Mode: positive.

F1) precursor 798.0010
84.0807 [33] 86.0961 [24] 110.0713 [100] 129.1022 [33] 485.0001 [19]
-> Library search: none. Formula: undetermined. Fragments with one fitting formula: 129.1022 C6H13N2O+, 110.0713 C5H8N3+, 86.0961 C5H12N+, 84.0807 C5H10N+. Often a marker: 110.0713 (histidine immonium), 86.0961 (leucine or isoleucine immonium), 84.0807 (lysine or pipecolate immonium); isomers are possible. Elutes at 17.6 min. Energy setting: 50.

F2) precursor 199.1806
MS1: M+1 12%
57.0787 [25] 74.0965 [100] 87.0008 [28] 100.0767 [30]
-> Ion C11H23N2O+, likely [M+H]+ of C11H22N2O; structure open. A better scan would help confirm this. (p = 0.85). Elutes at 17.6 min. Energy setting: 50.
Annotated peaks: 74.0965 C4H12N+
Ranked candidates for C11H22N2O [M+H]+: 0.35 3-cyclohexyl-1,1-diethylurea, CCN(CC)C(=O)NC1CCCCC1; 0.65 something else

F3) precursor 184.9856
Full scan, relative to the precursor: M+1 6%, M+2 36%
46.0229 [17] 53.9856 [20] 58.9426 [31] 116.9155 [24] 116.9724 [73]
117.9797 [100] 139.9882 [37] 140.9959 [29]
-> Likely inorganic or metal-containing ion. (p = 0.80). Elutes at 17.6 min. Energy setting: 50.

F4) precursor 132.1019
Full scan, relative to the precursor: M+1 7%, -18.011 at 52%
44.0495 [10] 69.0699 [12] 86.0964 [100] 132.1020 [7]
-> [M+H]+ of C6H13NO2; probably Leucine, CC(C)CC(N)C(=O)O or a near isomer. Class: Carboxylic acids and derivatives. (p = 0.82). Elutes at 17.6 min. Energy setting: 50.
Annotated peaks: 132.1020 C6H14NO2+ (precursor); 86.0964 C5H12N+ (loss of CH2O2); 69.0699 C5H9+ (loss of CH5NO2); 44.0495 C2H6N+ (loss of C4H8O2)
Ranked candidates for C6H13NO2 [M+H]+: 0.82 Leucine, CC(C)CC(N)C(=O)O; 0.18 something else

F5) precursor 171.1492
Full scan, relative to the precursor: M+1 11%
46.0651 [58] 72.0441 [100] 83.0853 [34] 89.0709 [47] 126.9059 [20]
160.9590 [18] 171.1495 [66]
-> Likely 3-Cyclohexyl-1,1-dimethylurea, CN(C)C(=O)NC1CCCCC1 (C9H18N2O, [M+H]+). Class: Organic carbonic acids and derivatives. (p = 0.90). Elutes at 17.6 min. Energy setting: 50.
Annotated peaks: 171.1495 C9H19N2O+ (precursor); 89.0709 C3H9N2O+ (loss of C6H10); 83.0853 C6H11+ (loss of C3H8N2O); 72.0441 C3H6NO+ (loss of C6H13N); 46.0651 C2H8N+
Ranked candidates for C9H18N2O [M+H]+: 0.90 3-Cyclohexyl-1,1-dimethylurea, CN(C)C(=O)NC1CCCCC1; 0.10 something else

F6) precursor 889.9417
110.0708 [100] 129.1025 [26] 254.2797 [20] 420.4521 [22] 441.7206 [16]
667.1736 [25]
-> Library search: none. Formula: undetermined. Fragments with one fitting formula: 129.1025 C6H13N2O+, 110.0708 C5H8N3+. Often a marker: 110.0708 (histidine immonium); isomers are possible. The spectrum may be mixed. Elutes at 17.6 min. Energy setting: 50.

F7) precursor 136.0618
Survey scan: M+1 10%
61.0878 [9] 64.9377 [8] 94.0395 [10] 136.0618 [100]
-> Ion formula probably C5H6N5+. Elutes at 17.6 min. Energy setting: 50.

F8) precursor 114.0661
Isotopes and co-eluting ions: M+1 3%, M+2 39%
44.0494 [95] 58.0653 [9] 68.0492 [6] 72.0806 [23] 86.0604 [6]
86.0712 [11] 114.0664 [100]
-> Likely Creatinine, CN1CC(=O)NC1=N (C4H7N3O, [M+H]+). Class: Carboxylic acids and derivatives. (p = 0.87). Elutes at 17.6 min. Energy setting: 50.
Annotated peaks: 114.0664 C4H8N3O+ (precursor); 86.0712 C3H8N3+ (loss of CO); 58.0653 C3H8N+ (loss of CN2O); 44.0494 C2H6N+ (loss of C2H2N2O)
Ranked candidates for C4H7N3O [M+H]+: 0.87 Creatinine, CN1CC(=O)NC1=N; 0.13 something else

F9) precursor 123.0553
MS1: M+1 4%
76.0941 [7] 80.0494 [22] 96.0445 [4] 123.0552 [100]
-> [M+H]+ of C6H6N2O; best candidate, uncertain: Nicotinamide, NC(=O)c1cccnc1. (p = 0.60). Elutes at 17.6 min. Energy setting: 50.
Annotated peaks: 123.0552 C6H7N2O+ (precursor); 96.0445 C5H6NO+ (loss of HCN); 80.0494 C5H6N+ (loss of HNCO)
Ranked candidates for C6H6N2O [M+H]+: 0.60 Nicotinamide, NC(=O)c1cccnc1; 0.13 Isonicotinamide, NC(=O)c1ccncc1; 0.27 something else

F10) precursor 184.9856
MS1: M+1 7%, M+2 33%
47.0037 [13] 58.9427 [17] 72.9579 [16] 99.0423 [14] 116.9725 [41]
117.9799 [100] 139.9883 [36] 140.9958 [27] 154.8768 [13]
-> Likely inorganic or metal-containing ion. (p = 0.80). Elutes at 17.7 min. Energy setting: 50.

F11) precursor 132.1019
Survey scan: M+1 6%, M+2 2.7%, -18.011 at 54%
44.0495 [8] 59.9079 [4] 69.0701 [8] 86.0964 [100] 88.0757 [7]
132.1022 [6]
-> Ion C6H14NO2+, likely [M+H]+ of C6H13NO2; structure open. (p = 0.83). Elutes at 17.7 min. Energy setting: 50.
Annotated peaks: 132.1022 C6H14NO2+ (precursor); 88.0757 C4H10NO+ (loss of C2H4O); 86.0964 C5H12N+ (loss of CH2O2); 69.0701 C5H9+ (loss of CH5NO2); 44.0495 C2H6N+ (loss of C4H8O2)
Ranked candidates for C6H13NO2 [M+H]+: 0.34 Leucine, CC(C)CC(N)C(=O)O; 0.66 something else

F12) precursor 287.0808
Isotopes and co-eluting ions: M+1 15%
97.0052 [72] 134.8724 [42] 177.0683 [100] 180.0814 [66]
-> [M+H]+ of C9H20O6P2; best candidate, uncertain: CCC1(COP(C)(=O)OC)COP(C)(=O)OC1. A better scan would help confirm this. (p = 0.66). Elutes at 17.7 min. Energy setting: 50.
Annotated peaks: 177.0683 C7H14O3P+; 97.0052 CH6O3P+
Ranked candidates for C9H20O6P2 [M+H]+: 0.66 CCC1(COP(C)(=O)OC)COP(C)(=O)OC1; 0.34 something else

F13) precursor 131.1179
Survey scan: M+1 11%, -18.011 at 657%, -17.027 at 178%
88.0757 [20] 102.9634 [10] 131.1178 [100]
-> Ion C6H15N2O+, likely [M+H]+ of C6H14N2O; structure open. A better scan would help confirm this. (p = 0.82). Elutes at 17.7 min. Energy setting: 50.
Annotated peaks: 131.1178 C6H15N2O+ (precursor); 88.0757 C4H10NO+ (loss of C2H5N)
Ranked candidates for C6H14N2O [M+H]+: 0.23 1-Piperazineethanol, OCCN1CCNCC1; 0.77 something else

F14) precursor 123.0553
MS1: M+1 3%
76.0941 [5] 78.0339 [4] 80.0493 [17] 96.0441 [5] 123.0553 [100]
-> Ion C6H7N2O+, likely [M+H]+ of C6H6N2O; structure open. (p = 0.89). Elutes at 17.7 min. Energy setting: 50.
Annotated peaks: 123.0553 C6H7N2O+ (precursor); 96.0441 C5H6NO+ (loss of HCN); 80.0493 C5H6N+ (loss of HNCO); 78.0339 C5H4N+ (loss of CH3NO)
Ranked candidates for C6H6N2O [M+H]+: 0.48 Nicotinamide, NC(=O)c1cccnc1; 0.11 Isonicotinamide, NC(=O)c1ccncc1; 0.41 something else

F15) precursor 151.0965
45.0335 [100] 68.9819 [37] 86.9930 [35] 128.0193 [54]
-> Ion C6H15O4+, likely [M+H]+ of C6H14O4; structure open. Some main peaks are unassigned, so the spectrum may be mixed. The spectrum may be mixed. Elutes at 17.7 min. Energy setting: 50.

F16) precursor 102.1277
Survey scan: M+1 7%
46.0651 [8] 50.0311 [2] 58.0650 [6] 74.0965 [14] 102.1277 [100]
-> Likely Triethylamine, CCN(CC)CC (C6H15N, [M+H]+). (p = 0.71). Elutes at 17.7 min. Energy setting: 50.
Annotated peaks: 102.1277 C6H16N+ (precursor); 74.0965 C4H12N+ (loss of C2H4); 58.0650 C3H8N+ (loss of C3H8); 46.0651 C2H8N+ (loss of C4H8)
Ranked candidates for C6H15N [M+H]+: 0.71 Triethylamine, CCN(CC)CC; 0.29 something else

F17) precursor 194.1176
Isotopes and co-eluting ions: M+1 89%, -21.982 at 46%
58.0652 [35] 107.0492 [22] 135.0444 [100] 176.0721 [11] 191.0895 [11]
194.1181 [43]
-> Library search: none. Formula: undetermined. Mass differences fit C3H9N to 135.0444. Fragments with one fitting formula: 107.0492 C7H7O+, 58.0652 C3H8N+. Elutes at 17.7 min. Energy setting: 50.

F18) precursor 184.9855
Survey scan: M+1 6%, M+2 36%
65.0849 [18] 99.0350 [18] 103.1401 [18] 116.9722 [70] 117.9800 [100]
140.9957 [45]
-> Likely inorganic or metal-containing ion. (p = 0.80). Elutes at 17.8 min. Energy setting: 50.

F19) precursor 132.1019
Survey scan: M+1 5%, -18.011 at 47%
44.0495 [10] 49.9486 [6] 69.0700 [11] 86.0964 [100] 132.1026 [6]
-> [M+H]+ of C6H13NO2; probably Leucine, CC(C)CC(N)C(=O)O or a near isomer. (p = 0.82). Elutes at 17.8 min. Energy setting: 50.
Annotated peaks: 132.1026 C6H14NO2+ (precursor); 86.0964 C5H12N+ (loss of CH2O2); 69.0700 C5H9+ (loss of CH5NO2); 44.0495 C2H6N+ (loss of C4H8O2)
Ranked candidates for C6H13NO2 [M+H]+: 0.82 Leucine, CC(C)CC(N)C(=O)O; 0.18 something else

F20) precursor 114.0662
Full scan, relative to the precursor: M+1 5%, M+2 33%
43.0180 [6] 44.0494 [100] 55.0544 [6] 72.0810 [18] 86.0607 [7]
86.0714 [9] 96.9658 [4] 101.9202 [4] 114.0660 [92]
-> Likely Creatinine, CN1CC(=O)NC1=N (C4H7N3O, [M+H]+). Class: Carboxylic acids and derivatives. (p = 0.87). Elutes at 17.8 min. Energy setting: 50.
Annotated peaks: 114.0660 C4H8N3O+ (precursor); 86.0714 C3H8N3+ (loss of CO); 44.0494 C2H6N+ (loss of C2H2N2O); 43.0180 C2H3O+ (loss of C2H5N3)
Ranked candidates for C4H7N3O [M+H]+: 0.87 Creatinine, CN1CC(=O)NC1=N; 0.13 something else

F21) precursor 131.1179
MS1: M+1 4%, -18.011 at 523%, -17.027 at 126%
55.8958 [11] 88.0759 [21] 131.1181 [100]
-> Ion C6H15N2O+, likely [M+H]+ of C6H14N2O; structure open. A better scan would help confirm this. (p = 0.82). Elutes at 17.8 min. Energy setting: 50.
Annotated peaks: 131.1181 C6H15N2O+ (precursor); 88.0759 C4H10NO+ (loss of C2H5N)
Ranked candidates for C6H14N2O [M+H]+: 0.23 1-Piperazineethanol, OCCN1CCNCC1; 0.77 something else

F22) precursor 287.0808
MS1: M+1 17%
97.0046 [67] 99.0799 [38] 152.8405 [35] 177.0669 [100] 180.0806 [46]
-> [M+H]+ of C9H20O6P2; best candidate, uncertain: CCC1(COP(C)(=O)OC)COP(C)(=O)OC1. A better scan would help confirm this. (p = 0.66). Elutes at 17.8 min. Energy setting: 50.
Annotated peaks: 177.0669 C7H14O3P+; 99.0799 C6H11O+; 97.0046 CH6O3P+
Ranked candidates for C9H20O6P2 [M+H]+: 0.66 CCC1(COP(C)(=O)OC)COP(C)(=O)OC1; 0.34 something else

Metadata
Organism or sample type: Homo sapiens (uninfected)
Mass spectrometer: Thermo Orbitrap Exploris 240
Health: uninfected
Material: red blood cells
Dose: 41 µM
Time: 12 h
Sample: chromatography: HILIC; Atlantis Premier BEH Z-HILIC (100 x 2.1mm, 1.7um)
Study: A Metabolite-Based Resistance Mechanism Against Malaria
